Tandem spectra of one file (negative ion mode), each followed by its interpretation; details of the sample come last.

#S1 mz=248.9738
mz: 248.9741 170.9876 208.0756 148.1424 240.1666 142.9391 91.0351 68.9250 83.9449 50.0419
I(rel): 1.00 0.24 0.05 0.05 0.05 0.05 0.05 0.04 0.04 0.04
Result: Reads as inorganic or metal-containing ion. A better scan would help confirm this. Retention 13.4 min. Collision energy 30.

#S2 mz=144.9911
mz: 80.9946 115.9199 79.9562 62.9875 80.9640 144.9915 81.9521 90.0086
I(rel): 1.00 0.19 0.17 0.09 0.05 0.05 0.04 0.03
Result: Reads as inorganic or metal-containing ion. Retention 13.4 min. Collision energy 30.

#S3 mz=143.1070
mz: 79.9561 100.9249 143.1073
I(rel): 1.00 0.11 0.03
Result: Reads as inorganic or metal-containing ion. The spectrum may be mixed. Retention 13.4 min. Collision energy 30.

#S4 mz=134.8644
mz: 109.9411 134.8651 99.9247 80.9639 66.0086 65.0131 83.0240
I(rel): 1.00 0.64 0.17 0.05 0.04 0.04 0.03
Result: Reads as inorganic or metal-containing ion. The spectrum may be mixed. Retention 13.4 min. Collision energy 30.

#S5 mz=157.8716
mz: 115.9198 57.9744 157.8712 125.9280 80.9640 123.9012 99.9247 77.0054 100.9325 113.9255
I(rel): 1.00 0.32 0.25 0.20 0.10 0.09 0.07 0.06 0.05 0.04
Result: Reads as inorganic or metal-containing ion. The spectrum may be mixed. Retention 13.4 min. Collision energy 30.

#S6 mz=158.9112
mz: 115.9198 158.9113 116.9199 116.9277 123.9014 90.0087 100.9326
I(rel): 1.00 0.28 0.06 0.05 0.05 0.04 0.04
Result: Reads as inorganic or metal-containing ion. The spectrum may be mixed. Retention 13.5 min. Collision energy 30.

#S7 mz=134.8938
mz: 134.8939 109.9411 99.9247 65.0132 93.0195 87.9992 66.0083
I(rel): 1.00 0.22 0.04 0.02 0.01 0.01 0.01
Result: Reads as inorganic or metal-containing ion. Retention 13.4 min. Collision energy 30.

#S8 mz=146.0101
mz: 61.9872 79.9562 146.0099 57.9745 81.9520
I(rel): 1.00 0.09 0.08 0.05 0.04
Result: Reads as inorganic or metal-containing ion. Retention 13.4 min. Collision energy 30.

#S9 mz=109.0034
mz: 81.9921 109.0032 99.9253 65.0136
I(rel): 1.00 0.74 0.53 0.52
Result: Reads as inorganic or metal-containing ion. A better scan would help confirm this. Retention 13.4 min. Collision energy 30.

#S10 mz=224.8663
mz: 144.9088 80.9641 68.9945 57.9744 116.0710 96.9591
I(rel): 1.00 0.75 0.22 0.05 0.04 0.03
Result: Reads as inorganic or metal-containing ion. Retention 13.4 min. Collision energy 30.

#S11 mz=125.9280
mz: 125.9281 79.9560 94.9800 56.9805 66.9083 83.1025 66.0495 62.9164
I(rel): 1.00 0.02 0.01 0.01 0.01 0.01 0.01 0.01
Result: Reads as inorganic or metal-containing ion. Retention 13.4 min. Collision energy 30.

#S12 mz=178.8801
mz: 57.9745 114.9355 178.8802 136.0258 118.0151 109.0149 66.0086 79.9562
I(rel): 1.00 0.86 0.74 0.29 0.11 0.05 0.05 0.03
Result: Reads as inorganic or metal-containing ion. Retention 13.4 min. Collision energy 30.

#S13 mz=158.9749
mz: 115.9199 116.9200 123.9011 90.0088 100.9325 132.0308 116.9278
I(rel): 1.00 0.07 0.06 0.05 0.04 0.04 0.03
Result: Reads as inorganic or metal-containing ion. The spectrum may be mixed. Retention 13.4 min. Collision energy 30.

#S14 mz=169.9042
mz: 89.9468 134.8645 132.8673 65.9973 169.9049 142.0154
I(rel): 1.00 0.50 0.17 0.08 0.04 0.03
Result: Reads as inorganic or metal-containing ion. The spectrum may be mixed. Retention 13.4 min. Collision energy 30.

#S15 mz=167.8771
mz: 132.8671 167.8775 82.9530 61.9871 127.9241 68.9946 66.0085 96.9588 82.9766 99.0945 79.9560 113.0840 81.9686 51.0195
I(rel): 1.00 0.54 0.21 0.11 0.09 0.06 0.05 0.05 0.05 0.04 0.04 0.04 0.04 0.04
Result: Reads as inorganic or metal-containing ion. The spectrum may be mixed. Retention 13.4 min. Collision energy 30.

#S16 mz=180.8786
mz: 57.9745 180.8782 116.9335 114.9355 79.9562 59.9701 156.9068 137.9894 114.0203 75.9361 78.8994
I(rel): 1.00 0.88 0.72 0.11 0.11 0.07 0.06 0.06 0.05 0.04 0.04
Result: Reads as inorganic or metal-containing ion. Retention 13.4 min. Collision energy 30.

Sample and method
Organism: Homo sapiens
MS platform: Thermo Q Exactive Orbitrap
Treatment: normoxia (control)
Time: 24 h
Method: negative mode, reversed phase
Strain: 5637 bladder cancer cell line
Material: cultured cells
Run details: sample source: 5637 cells
Title: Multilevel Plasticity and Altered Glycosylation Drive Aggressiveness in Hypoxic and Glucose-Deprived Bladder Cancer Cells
